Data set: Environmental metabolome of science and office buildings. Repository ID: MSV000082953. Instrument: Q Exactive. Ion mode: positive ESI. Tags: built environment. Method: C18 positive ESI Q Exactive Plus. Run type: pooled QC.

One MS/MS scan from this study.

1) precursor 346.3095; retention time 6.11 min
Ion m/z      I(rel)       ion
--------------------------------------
346.3099     100          precursor
133.0647     22           C9H9O+
58.0654      21           C3H8N+
212.2371     18           C14H30N+
95.0855      8            C7H11+
113.0595     7
311.2212     7
67.0543      7            C5H7+
105.0698     7            C8H9+
163.1479     6            C12H19+
81.0698      6            C6H9+
83.0854      6            C6H11+
69.0700      6            C5H9+
181.1585     5            C12H21O+
199.1690     5
85.0647      5            C5H9O+
97.1011      4            C7H13+
109.1010     4            C8H13+
107.0853     4            C8H11+
57.0701      4            C4H9+
175.0967     3
135.1167     3            C10H15+
Annotation: Likely formula C23H40NO ([M]+, ion C23H40NO+).
Chance of each structure for C23H40NO [M]+: dodecyl-dimethyl-[(2R)-1-oxo-1-phenylpropan-2-yl]azanium, CCCCCCCCCCCC[N+](C)(C)C(C)C(=O)c1ccccc1, p=0.29 | CCCCCCCCCCCC[N+](C)(C)Cc1ccc(C(C)=O)cc1 (in silico), p=0.04 | other, p=0.67
